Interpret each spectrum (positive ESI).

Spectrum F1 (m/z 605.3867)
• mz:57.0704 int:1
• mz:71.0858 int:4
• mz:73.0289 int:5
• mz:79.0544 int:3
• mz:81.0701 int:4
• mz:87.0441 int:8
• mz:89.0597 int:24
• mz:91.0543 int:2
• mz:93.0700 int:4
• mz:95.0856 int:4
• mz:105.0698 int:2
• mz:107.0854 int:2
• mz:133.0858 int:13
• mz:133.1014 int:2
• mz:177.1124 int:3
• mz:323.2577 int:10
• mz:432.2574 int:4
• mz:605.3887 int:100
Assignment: Small ions: 107.0854 C8H11+, 105.0698 C8H9+, 95.0856 C7H11+, 93.0700 C7H9+, 91.0543 C7H7+, 89.0597 C4H9O2+, 87.0441 C4H7O2+, 81.0701 C6H9+, 79.0544 C6H7+, 73.0289 C3H5O2+, 71.0858 C5H11+, 57.0704 C4H9+. Commonly read as 89.0597 (polyethylene glycol unit), though other structures fit. Tentative formulas, best first: C31H57O11+ 0.12. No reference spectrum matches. Retention time: 5.7 min.

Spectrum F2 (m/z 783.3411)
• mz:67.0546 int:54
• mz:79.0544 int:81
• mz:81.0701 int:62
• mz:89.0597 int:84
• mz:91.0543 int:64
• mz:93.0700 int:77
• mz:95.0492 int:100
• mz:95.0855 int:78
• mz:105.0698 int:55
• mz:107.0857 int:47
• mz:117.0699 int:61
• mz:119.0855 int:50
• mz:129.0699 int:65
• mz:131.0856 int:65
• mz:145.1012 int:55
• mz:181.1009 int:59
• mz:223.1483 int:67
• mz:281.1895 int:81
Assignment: Small ions: 145.1012 C11H13+, 131.0856 C10H11+, 129.0699 C10H9+, 119.0855 C9H11+, 117.0699 C9H9+, 107.0857 C8H11+, 105.0698 C8H9+, 95.0855 C7H11+, 95.0492 C6H7O+, 93.0700 C7H9+, 91.0543 C7H7+, 89.0597 C4H9O2+, 81.0701 C6H9+, 79.0544 C6H7+, 67.0546 C5H7+. Commonly read as 91.0543 (benzyl or tropylium), 89.0597 (polyethylene glycol unit), though other structures fit. No formula scored well. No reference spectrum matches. Retention time: 5.7 min.

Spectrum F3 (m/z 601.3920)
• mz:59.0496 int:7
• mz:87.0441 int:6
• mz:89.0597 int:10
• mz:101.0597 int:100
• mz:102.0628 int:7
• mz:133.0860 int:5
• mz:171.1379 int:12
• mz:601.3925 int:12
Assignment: Small ions: 101.0597 C5H9O2+, 89.0597 C4H9O2+, 87.0441 C4H7O2+, 59.0496 C3H7O+. Tentative formulas, best first: C32H57O10+ 0.18; C36H57O5S+ 0.13. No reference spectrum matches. Retention time: 5.7 min.

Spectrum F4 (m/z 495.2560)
• mz:81.0700 int:8 "C6H9+"
• mz:93.0698 int:9 "C7H9+"
• mz:95.0855 int:10 "C7H11+"
• mz:105.0699 int:7 "C8H9+"
• mz:107.0855 int:8 "C8H11+"
• mz:119.0855 int:13 "C9H11+"
• mz:121.1011 int:7 "C9H13+"
• mz:133.1011 int:13
• mz:145.1011 int:11 "C11H13+"
• mz:147.1168 int:6 "C11H15+"
• mz:159.1168 int:12 "C12H15+"
• mz:173.1325 int:7 "C13H17+"
• mz:175.1481 int:23 "C13H19+"
• mz:215.1795 int:12 "C16H23+"
• mz:315.1927 int:27 "C18H28NaO3+"
• mz:375.2143 int:39 "C20H32NaO5+"
• mz:435.2354 int:63 "C22H36NaO7+"
• mz:495.2562 int:100 "C24H40NaO9+ (precursor)"
Assignment: Ion C24H40NaO9+, likely [M+Na]+ of C24H40O9; structure open. Retention time: 5.7 min.

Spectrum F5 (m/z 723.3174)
• mz:91.0543 int:68 "C7H7+"
• mz:93.0699 int:66 "C7H9+"
• mz:95.0491 int:52 "C6H7O+"
• mz:95.0856 int:89 "C7H11+"
• mz:105.0699 int:56 "C8H9+"
• mz:117.0699 int:72 "C9H9+"
• mz:129.0699 int:76 "C10H9+"
• mz:131.0854 int:66 "C10H11+"
• mz:145.1011 int:65 "C11H13+"
• mz:155.0854 int:59 "C12H11+"
• mz:169.1012 int:53 "C13H13+"
• mz:197.1324 int:62 "C15H17+"
• mz:281.1896 int:96 "C20H25O+"
• mz:387.1508 int:100 "C14H27O12+"
• mz:388.1549 int:69
• mz:405.1617 int:97 "C14H29O13+"
• mz:406.1646 int:61
• mz:723.3184 int:66 "C34H52NaO15+ (precursor)"
Assignment: Ion formula probably C34H52NaO15+. This ion alone may not settle the call. Retention time: 5.7 min.

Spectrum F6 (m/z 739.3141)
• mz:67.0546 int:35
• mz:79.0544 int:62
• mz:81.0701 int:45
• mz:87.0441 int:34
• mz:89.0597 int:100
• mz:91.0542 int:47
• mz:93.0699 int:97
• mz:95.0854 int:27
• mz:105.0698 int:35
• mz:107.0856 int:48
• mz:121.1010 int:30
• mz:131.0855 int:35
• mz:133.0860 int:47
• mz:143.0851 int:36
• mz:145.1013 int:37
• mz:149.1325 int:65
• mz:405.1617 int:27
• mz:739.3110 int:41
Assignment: Small ions: 149.1325 C11H17+, 145.1013 C11H13+, 143.0851 C11H11+, 131.0855 C10H11+, 121.1010 C9H13+, 107.0856 C8H11+, 105.0698 C8H9+, 95.0854 C7H11+, 93.0699 C7H9+, 91.0542 C7H7+, 89.0597 C4H9O2+, 87.0441 C4H7O2+, 81.0701 C6H9+, 79.0544 C6H7+, 67.0546 C5H7+. Commonly read as 91.0542 (benzyl or tropylium), 89.0597 (polyethylene glycol unit), though other structures fit. Tentative formulas, best first: C29H56O19P+ 0.28; C31H51N2O18+ 0.25; C36H51O16+ 0.23. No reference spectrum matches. Retention time: 5.7 min.

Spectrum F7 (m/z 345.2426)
• mz:81.0700 int:12 "C6H9+"
• mz:83.0492 int:8 "C5H7O+"
• mz:84.9598 int:18
• mz:89.0597 int:36
• mz:93.0699 int:16 "C7H9+"
• mz:95.0855 int:12 "C7H11+"
• mz:97.0648 int:100 "C6H9O+"
• mz:107.0856 int:20 "C8H11+"
• mz:109.0648 int:89 "C7H9O+"
• mz:121.1012 int:15 "C9H13+"
• mz:133.0861 int:20
• mz:149.1325 int:64 "C11H17+"
• mz:167.1429 int:9 "C11H19O+"
• mz:189.1636 int:10 "C14H21+"
• mz:253.1949 int:8 "C19H25+"
• mz:271.2046 int:18 "C19H27O+"
• mz:299.2372 int:11 "C21H31O+"
• mz:345.2429 int:74 "C22H33O3+ (precursor)"
Assignment: Tentatively 3-oxo-23,24-bisnor-4-cholenoate, CC(C(=O)O)C1CCC2C3CCC4=CC(=O)CCC4(C)C3CCC12C or a related isomer (C22H32O3, [M+H]+). Class: Steroids and steroid derivatives. Retention time: 5.7 min.
Candidates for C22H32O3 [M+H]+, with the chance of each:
3-oxo-23,24-bisnor-4-cholenoate, CC(C(=O)O)C1CCC2C3CCC4=CC(=O)CCC4(C)C3CCC12C (0.39)
Testosterone propionate, CCC(=O)OC1CCC2C3CC=C4CC(=O)CCC4(C)C3CCC12C (0.07)
CC(O)(C=O)C1CCC2C3CCC4=CC(=O)CCC4(C)C3CCC21C (0.04)
CC12CCC(=O)C=C1CCC1C2CCC2(C)C1CCC2(C)CC(=O)O (0.04)
not listed (0.46)

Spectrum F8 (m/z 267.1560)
• mz:57.0704 int:2 "C4H9+"
• mz:79.0546 int:2 "C6H7+"
• mz:81.0700 int:3 "C6H9+"
• mz:84.9599 int:5
• mz:93.0700 int:4 "C7H9+"
• mz:95.0857 int:3 "C7H11+"
• mz:98.9841 int:25
• mz:105.0701 int:2 "C8H9+"
• mz:107.0855 int:3 "C8H11+"
• mz:109.1012 int:2 "C8H13+"
• mz:121.1011 int:2 "C9H13+"
• mz:133.1010 int:3
• mz:147.1165 int:2 "C11H15+"
• mz:149.1326 int:4 "C11H17+"
• mz:189.1639 int:3
• mz:207.1355 int:10 "C11H20NaO2+"
• mz:207.1741 int:2
• mz:267.1563 int:100 "C13H24NaO4+ (precursor)"
Assignment: Ion formula probably C13H24NaO4+. Retention time: 5.7 min.

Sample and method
Sample origin: Homo sapiens
MS platform: Q Exactive
Study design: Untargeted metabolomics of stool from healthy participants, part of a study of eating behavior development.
Material: stool
Clinical group: healthy
Extract: ethanol-water (9:1)
Method: C18 RP-UHPLC, Q Exactive, positive mode
Project: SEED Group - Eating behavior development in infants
Tags: Metabolomics
Repository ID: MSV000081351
